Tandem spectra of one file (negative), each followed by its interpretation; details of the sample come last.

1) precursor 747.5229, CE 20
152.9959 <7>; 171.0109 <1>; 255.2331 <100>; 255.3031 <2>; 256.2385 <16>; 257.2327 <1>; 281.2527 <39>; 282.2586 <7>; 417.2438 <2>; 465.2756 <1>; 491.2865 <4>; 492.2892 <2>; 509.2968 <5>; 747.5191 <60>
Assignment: Tentative composition C40H76O10P-. Observed at 4.0 min.
Assigned peaks: 747.5191: C40H76O10P- (precursor); 255.2331: C16H31O2-; 152.9959: C3H6O5P-

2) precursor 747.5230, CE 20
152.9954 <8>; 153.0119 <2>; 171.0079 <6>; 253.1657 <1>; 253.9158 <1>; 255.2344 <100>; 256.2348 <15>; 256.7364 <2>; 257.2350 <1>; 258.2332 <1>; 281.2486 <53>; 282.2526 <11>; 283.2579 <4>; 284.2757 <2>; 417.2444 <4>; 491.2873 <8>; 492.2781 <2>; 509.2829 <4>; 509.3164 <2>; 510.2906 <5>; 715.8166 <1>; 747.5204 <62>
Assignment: Tentative composition C40H76O10P-. Observed at 4.1 min.
Assigned peaks: 747.5204: C40H76O10P- (precursor); 509.2829: C24H46O9P-; 417.2444: C21H38O6P-; 281.2486: C18H33O2-; 255.2344: C16H31O2-; 152.9954: C3H6O5P-

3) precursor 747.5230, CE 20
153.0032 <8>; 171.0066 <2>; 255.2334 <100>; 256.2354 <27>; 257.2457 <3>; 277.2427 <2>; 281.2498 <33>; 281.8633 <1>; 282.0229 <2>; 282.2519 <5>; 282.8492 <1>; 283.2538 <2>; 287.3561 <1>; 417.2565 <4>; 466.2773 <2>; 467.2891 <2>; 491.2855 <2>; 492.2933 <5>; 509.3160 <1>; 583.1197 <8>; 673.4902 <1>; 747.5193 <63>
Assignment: Tentative composition C40H76O10P-. Observed at 4.1 min.
Assigned peaks: 747.5193: C40H76O10P- (precursor); 281.2498: C18H33O2-; 255.2334: C16H31O2-; 153.0032: C3H5O7-

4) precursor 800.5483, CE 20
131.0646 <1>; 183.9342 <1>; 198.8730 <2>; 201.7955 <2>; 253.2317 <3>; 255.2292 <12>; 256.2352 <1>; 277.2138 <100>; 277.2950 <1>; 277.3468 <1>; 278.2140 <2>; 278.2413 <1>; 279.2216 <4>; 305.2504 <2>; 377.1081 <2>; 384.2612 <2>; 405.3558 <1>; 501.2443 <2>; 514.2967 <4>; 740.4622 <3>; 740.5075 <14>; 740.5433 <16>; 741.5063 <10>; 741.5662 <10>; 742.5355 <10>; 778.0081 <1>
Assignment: Tentative composition C43H79NO10P-. Some main peaks are unassigned, so the spectrum may be mixed. Observed at 4.1 min.

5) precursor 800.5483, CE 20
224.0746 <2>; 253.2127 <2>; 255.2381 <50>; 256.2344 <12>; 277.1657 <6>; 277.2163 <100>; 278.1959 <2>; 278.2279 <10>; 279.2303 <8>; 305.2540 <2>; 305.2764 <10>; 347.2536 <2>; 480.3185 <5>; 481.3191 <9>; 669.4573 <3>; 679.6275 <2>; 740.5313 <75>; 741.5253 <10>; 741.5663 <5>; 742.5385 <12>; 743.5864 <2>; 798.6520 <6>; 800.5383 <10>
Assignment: C43H79NO10P-; most likely C42H78NO8P as [M+HCOO]-. No structure assigned. Observed at 4.1 min.

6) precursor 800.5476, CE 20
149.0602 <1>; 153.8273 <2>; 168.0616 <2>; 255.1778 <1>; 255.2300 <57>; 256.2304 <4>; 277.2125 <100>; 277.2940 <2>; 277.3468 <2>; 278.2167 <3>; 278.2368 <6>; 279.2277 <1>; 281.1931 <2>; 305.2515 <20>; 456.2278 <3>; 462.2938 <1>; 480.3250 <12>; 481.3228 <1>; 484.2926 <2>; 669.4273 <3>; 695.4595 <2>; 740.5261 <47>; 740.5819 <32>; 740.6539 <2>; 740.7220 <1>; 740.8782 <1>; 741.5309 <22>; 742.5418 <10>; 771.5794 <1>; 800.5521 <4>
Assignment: Composition C43H79NO10P-; not identified further. Some main peaks are unassigned, so the spectrum may be mixed. Observed at 4.1 min.

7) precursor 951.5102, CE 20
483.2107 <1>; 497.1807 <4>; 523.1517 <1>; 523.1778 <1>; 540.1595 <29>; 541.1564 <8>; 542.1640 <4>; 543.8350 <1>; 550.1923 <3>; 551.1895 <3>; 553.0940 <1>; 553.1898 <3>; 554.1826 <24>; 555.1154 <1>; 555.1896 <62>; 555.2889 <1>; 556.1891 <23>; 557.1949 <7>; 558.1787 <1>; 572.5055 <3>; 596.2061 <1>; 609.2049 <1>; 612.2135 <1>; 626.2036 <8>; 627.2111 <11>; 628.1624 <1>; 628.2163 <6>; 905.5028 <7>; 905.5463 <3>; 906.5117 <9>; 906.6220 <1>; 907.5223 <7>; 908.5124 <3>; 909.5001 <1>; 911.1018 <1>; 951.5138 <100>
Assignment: Losses from the precursor: CO2 to 907.5223, CH2O2 to 905.5028. Formula: undetermined. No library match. Observed at 4.4 min.

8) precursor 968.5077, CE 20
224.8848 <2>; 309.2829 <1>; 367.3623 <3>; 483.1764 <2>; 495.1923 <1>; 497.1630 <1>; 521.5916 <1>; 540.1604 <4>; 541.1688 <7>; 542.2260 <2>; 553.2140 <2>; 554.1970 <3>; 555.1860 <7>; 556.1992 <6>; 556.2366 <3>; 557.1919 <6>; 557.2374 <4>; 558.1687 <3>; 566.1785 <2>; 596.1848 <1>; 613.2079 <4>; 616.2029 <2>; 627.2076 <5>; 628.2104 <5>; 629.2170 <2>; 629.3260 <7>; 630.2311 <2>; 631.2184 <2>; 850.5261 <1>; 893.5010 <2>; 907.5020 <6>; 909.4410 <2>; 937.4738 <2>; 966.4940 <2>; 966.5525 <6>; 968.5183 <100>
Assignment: Losses from the precursor: CH5N to 937.4738, C3H9N to 909.4410. Formula: undetermined. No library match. Observed at 4.5 min.

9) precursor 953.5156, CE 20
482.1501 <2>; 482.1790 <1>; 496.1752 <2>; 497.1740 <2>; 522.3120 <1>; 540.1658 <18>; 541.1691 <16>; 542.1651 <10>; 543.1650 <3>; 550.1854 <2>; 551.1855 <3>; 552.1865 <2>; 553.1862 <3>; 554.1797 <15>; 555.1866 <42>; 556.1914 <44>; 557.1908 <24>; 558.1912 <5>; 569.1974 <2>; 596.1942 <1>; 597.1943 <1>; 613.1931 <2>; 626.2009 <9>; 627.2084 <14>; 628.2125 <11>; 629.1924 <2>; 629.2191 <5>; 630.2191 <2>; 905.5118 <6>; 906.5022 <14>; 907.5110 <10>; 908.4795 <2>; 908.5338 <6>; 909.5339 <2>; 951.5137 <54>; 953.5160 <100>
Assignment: Losses from the precursor: CH2O2 to 907.5110, CH4S to 905.5118. Formula: undetermined. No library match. Observed at 4.5 min.

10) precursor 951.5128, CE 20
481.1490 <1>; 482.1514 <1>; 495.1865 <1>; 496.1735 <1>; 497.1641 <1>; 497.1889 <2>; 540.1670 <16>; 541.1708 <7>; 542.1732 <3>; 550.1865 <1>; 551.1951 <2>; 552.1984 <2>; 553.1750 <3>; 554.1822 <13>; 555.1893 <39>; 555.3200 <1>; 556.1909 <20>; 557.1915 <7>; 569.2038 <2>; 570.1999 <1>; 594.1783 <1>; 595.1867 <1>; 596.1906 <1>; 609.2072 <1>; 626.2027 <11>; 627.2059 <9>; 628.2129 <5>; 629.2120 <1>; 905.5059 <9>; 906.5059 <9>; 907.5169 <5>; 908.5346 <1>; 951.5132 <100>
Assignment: Losses from the precursor: CO2 to 907.5169, CH2O2 to 905.5059. Formula: undetermined. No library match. Observed at 4.5 min.

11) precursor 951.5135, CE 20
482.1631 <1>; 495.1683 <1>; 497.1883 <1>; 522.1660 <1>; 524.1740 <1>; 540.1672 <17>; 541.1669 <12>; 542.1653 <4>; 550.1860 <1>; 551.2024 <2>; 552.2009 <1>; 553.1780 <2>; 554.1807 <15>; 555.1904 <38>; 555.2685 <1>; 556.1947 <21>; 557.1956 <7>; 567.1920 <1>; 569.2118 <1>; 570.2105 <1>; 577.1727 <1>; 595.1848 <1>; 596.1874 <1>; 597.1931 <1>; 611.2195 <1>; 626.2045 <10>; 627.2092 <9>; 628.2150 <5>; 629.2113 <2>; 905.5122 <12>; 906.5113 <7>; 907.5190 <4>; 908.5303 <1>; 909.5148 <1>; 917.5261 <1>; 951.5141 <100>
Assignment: Losses from the precursor: CO2 to 907.5190, CH2O2 to 905.5122. Formula: undetermined. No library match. Observed at 4.5 min.

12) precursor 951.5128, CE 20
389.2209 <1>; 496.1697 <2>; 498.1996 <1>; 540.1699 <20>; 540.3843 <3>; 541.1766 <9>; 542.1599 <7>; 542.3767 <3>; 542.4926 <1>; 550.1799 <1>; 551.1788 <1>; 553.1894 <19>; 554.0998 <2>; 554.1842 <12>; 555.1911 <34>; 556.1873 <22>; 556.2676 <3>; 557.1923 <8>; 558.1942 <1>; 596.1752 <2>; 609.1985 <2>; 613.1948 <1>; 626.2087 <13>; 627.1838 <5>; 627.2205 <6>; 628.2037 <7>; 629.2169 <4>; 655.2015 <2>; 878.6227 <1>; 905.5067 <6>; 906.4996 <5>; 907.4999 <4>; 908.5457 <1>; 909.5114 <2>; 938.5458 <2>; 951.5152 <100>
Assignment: Losses from the precursor: CH3NO to 906.4996, CH2O2 to 905.5067. Formula: undetermined. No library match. Observed at 4.6 min.

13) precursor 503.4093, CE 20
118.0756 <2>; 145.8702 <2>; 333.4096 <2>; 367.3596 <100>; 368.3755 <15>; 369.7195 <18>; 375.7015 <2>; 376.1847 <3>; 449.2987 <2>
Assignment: Tentative composition C32H55O4-. Observed at 4.6 min.
Ranked candidates for C32H56O4 [M-H]-: CCCCCCCCCCCCCCCCCCCCCCCC(=O)OCCc1ccc(O)c(O)c1 (in silico), p=0.11; something else, p=0.89
Assigned peaks: 367.3596: C24H47O2-

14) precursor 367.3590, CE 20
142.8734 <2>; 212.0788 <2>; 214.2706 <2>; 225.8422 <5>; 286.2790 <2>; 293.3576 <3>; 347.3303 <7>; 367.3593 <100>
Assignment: Tentative composition C24H47O2-. Observed at 4.7 min.

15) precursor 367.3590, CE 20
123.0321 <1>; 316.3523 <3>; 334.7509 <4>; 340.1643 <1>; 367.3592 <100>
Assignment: Composition C24H47O2-; not identified further. A better scan would help confirm this. Observed at 4.7 min.

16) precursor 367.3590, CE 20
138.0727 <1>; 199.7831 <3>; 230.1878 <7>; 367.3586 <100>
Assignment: Composition C24H47O2-; not identified further. A better scan would help confirm this. Observed at 4.7 min.

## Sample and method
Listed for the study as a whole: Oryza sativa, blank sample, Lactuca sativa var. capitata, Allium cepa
Mass spectrometer: Waters Xevo G2 Q-Tof
Sample: organism: Laurus nobilis; tissue: leaf
Data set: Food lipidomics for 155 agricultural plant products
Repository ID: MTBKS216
